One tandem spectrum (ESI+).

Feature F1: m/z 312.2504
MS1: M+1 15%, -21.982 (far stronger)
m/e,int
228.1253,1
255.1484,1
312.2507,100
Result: The ion is C16H35NNaO3+. This ion alone may not settle the call. It comes off at 11.3 min. Collision energy 30.

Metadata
Organism: Mus musculus
Mass spectrometer: Thermo Q Exactive Orbitrap
Run details: treatment: unilateral ischemia-reperfusion (UIR); material: kidney; strain: C57BL/6; time: day 21 after surgery; method: positive mode; surgery: UIR
Title: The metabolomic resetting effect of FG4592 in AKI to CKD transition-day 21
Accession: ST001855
